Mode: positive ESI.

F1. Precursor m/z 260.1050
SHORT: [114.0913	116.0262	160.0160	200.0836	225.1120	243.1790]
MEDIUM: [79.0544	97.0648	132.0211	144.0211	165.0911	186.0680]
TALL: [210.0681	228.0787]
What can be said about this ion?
Best ion formula, uncertain: C12H19ClNO3+. Retention 287 s.

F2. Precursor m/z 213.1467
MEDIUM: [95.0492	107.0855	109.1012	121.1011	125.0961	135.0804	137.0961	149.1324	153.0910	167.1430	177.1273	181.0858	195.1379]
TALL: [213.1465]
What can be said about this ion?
Low-mass fragments fit 167.1430 C11H19O+, 137.0961 C9H13O+, 125.0961 C8H13O+, 121.1011 C9H13+, 107.0855 C8H11+. Retention 290 s.

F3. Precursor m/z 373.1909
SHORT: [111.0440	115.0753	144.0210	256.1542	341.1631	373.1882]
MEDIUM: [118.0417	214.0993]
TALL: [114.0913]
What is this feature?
Candidate ion formulas, none certain: C16H29N4O4S+ (97% of fragment height). Low-mass fragments fit 114.0913 C6H12NO+. Retention 292 s.

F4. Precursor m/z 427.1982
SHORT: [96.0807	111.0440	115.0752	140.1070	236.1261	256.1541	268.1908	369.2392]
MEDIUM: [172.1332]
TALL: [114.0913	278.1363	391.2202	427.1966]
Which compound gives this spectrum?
Losses from the precursor: HCl to 391.2202. Low-mass fragments fit 114.0913 C6H12NO+. Retention 293 s.

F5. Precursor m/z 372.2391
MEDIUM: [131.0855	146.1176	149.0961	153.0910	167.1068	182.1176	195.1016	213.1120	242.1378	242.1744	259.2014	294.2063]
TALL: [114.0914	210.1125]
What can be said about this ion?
Likely formula C19H33NO6 ([M+H]+, ion C19H34NO6+). A better scan would help confirm this. Retention 296 s.

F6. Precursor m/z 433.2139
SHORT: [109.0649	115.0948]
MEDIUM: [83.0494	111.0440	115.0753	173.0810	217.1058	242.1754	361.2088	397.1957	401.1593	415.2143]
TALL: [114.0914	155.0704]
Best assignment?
Low-mass fragments fit 155.0704 C8H11O3+, 115.0753 C6H11O2+, 114.0914 C6H12NO+, 111.0440 C6H7O2+, 83.0494 C5H7O+. Retention 297 s.

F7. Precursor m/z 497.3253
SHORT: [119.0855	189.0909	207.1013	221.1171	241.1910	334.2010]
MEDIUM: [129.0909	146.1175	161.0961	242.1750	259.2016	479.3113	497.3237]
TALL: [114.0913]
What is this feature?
Low-mass fragments fit 146.1175 C7H16NO2+, 129.0909 C7H13O2+, 114.0913 C6H12NO+. Retention 298 s.

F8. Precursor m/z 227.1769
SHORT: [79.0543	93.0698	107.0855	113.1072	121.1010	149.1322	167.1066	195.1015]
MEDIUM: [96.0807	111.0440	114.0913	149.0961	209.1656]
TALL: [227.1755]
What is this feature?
The ion at 114.0913 would be the monomer if this is a proton-bound dimer. Losses from the precursor: H2O to 209.1656. Low-mass fragments fit 121.1010 C9H13+, 114.0913 C6H12NO+, 111.0440 C6H7O2+, 96.0807 C6H10N+, 79.0543 C6H7+. Retention 305 s.

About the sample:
Source given for the study: environmental samples
Mass spectrometer: Q Exactive
Preparation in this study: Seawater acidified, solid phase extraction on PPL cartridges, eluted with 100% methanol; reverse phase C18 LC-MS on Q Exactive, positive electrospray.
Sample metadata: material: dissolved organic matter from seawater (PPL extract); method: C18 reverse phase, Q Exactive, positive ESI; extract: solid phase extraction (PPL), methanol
Dataset: Lab ETNP 2017 and 2018
